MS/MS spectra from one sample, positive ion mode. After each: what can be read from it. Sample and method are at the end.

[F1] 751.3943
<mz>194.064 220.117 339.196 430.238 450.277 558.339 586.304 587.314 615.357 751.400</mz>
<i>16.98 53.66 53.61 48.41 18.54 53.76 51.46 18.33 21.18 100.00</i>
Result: No confident formula. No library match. Elutes at 9.0 min.

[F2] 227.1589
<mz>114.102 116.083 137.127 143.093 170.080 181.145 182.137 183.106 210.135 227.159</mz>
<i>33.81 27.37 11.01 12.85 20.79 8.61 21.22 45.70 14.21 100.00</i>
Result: Neutral losses: CH3NO to 182.137. No confident formula. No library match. Elutes at 8.7 min.

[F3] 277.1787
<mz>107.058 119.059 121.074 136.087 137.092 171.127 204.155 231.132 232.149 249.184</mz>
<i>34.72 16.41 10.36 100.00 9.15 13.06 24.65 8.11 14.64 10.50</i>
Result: Neutral losses: CO to 249.184. No confident formula. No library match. Elutes at 9.0 min.

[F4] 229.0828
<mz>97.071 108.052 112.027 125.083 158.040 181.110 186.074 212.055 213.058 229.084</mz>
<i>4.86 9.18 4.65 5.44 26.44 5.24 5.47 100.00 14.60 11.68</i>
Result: Neutral losses: NH3 to 212.055. Ranked ion formulas (unconfirmed): C9H13N2O5+ 0.53. The first would be C9H12N2O5 as [M+H]+. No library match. Elutes at 9.7 min.

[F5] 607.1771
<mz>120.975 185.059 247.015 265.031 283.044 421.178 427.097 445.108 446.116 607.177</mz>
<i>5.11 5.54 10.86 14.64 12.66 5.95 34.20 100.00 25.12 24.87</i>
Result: Ranked ion formulas (unconfirmed): C27H31N2O14+ 0.11. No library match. Elutes at 5.5 min.

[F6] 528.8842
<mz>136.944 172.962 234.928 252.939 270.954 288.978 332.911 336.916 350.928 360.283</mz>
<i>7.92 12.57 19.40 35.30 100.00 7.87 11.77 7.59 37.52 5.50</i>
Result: Reads as inorganic or metal-containing ion. (p = 0.80). Elutes at 4.7 min.

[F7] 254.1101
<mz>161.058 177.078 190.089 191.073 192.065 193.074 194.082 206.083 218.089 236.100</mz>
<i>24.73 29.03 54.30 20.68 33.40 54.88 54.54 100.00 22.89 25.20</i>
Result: Ranked ion formulas (unconfirmed): C15H13FN3+ 0.88. The first would be C15H12FN3 as [M+H]+. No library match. Elutes at 2.6 min.

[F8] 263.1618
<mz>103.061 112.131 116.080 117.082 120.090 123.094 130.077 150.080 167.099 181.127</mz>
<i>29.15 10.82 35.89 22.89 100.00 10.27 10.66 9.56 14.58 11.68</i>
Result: By mass alone: 116.080 C4H10N3O+. No confident formula. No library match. Elutes at 8.4 min.

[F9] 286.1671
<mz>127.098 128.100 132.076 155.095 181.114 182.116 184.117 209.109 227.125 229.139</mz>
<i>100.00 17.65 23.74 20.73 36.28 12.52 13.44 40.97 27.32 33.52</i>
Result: No confident formula. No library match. Elutes at 1.8 min.

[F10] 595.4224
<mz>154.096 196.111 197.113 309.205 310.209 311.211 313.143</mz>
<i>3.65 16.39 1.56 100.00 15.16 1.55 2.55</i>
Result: Best ion formula, uncertain: C32H60NaO8+. (p = 0.79). Elutes at 9.8 min.

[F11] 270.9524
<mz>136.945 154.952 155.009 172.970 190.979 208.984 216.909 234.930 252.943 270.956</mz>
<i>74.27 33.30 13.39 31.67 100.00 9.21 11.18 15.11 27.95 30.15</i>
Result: Reads as inorganic or metal-containing ion. (p = 0.80). Elutes at 4.9 min.

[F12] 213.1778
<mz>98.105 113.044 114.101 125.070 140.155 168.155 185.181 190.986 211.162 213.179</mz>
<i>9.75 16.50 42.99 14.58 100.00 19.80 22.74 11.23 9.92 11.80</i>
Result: Neutral losses: CO to 185.181, CH3NO to 168.155. No confident formula. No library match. Elutes at 9.4 min.

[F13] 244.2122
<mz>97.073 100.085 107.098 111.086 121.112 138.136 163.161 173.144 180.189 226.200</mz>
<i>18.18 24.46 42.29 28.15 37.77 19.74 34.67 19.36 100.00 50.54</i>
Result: Neutral losses: H2O to 226.200. No confident formula. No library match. Elutes at 9.9 min.

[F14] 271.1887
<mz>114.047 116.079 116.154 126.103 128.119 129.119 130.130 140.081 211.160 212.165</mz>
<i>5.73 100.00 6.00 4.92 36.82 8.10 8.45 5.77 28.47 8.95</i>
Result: No confident formula. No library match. Elutes at 9.3 min.

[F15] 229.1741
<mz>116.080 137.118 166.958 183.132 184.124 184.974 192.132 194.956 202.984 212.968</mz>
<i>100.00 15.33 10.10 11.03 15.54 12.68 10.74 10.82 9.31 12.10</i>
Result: Neutral losses: C2H6O to 183.132. No confident formula. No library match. Elutes at 8.3 min.

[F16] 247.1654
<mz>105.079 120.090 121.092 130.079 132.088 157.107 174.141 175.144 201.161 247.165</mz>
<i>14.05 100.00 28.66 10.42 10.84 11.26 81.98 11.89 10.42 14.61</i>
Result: Best ion formula, uncertain: C14H24NaO2+. (p = 0.51). Elutes at 9.5 min.

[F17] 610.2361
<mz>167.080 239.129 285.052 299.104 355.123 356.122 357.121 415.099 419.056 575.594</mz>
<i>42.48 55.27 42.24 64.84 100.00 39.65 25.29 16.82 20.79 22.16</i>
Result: Ranked ion formulas (unconfirmed): C25H40NO16+ 0.48. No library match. Elutes at 11.9 min.

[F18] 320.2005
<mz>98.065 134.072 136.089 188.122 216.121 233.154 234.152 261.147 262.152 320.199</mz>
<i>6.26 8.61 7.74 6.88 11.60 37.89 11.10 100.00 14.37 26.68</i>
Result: Ranked ion formulas (unconfirmed): C15H31NO4P+ 0.27; C17H26N3O3+ 0.11. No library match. Elutes at 6.2 min.

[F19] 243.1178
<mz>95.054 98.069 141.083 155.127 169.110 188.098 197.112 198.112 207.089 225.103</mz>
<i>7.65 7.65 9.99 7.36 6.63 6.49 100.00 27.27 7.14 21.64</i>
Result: Neutral losses: CH2O2 to 197.112. Ranked ion formulas (unconfirmed): C7H19N2O7+ 0.27. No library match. Elutes at 6.4 min.

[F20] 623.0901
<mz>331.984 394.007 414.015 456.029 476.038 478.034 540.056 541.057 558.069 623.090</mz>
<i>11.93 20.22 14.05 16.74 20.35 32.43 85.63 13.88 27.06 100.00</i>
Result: Ranked ion formulas (unconfirmed): C18H29N2O18P2+ 0.22. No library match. Elutes at 3.6 min.

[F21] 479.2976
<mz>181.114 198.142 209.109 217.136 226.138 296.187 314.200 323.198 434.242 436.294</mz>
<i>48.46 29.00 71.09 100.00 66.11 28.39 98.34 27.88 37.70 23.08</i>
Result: Neutral losses: HNCO to 436.294, C2H7N to 434.242. No confident formula. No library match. Elutes at 8.9 min.

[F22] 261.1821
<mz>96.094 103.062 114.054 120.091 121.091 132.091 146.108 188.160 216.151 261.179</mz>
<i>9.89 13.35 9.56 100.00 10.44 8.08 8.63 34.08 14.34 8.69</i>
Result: No confident formula. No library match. Elutes at 9.7 min.

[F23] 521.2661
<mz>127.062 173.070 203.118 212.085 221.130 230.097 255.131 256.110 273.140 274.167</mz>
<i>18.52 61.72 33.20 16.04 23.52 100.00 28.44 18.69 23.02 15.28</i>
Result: Ranked ion formulas (unconfirmed): C27H41N2O6S+ 0.11. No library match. Elutes at 3.1 min.

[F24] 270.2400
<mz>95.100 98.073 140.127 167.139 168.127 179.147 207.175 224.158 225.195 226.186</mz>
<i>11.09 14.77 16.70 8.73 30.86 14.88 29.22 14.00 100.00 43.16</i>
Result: Best ion formula, uncertain: C16H32NO2+. A better scan would help confirm this. Some main peaks are unassigned, so the spectrum may be mixed. Elutes at 13.3 min.

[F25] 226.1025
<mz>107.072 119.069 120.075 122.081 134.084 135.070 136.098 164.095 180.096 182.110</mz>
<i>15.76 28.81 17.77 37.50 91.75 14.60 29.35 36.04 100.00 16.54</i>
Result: Neutral losses: CH2O2 to 180.096. By mass alone: 122.081 C4H12NO3+, 119.069 C5H11O3+. No confident formula. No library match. Elutes at 1.5 min.

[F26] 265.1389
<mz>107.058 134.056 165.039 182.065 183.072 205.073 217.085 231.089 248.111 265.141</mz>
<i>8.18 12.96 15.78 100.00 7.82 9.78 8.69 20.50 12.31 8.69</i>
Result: Neutral losses: NH3 to 248.111. Ranked ion formulas (unconfirmed): C14H21N2OS+ 0.21; C11H25N2OS2+ 0.13. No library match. Elutes at 9.2 min.

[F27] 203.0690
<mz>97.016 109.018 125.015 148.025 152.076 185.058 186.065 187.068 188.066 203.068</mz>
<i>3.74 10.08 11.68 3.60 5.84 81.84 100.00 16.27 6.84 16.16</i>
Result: Neutral losses: H2O to 185.058. Ranked ion formulas (unconfirmed): C6H12N4O2P+ 0.67. The first would be C6H11N4O2P as [M+H]+. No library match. Elutes at 10.1 min.

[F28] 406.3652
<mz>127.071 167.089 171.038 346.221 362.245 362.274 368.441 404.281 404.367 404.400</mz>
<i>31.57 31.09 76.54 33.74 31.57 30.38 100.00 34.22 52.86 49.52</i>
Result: By mass alone: 171.038 C6H7N2O4+. No confident formula. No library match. Elutes at 12.0 min.

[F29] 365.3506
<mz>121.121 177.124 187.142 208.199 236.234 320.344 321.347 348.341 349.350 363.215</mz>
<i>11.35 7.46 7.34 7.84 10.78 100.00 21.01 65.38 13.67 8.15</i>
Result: No confident formula. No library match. Elutes at 12.2 min.

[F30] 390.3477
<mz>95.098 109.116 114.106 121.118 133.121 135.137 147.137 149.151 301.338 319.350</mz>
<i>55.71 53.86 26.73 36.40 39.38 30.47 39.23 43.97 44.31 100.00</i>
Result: By mass alone: 147.137 C8H19O2+, 133.121 C7H17O2+. No confident formula. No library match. Elutes at 12.3 min.

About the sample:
Organism listed for the study: Colostethus panamansis
MS platform: maXis
Sample: setting: dorsal skin; medium: R2A broth; extract: ethyl acetate
Title: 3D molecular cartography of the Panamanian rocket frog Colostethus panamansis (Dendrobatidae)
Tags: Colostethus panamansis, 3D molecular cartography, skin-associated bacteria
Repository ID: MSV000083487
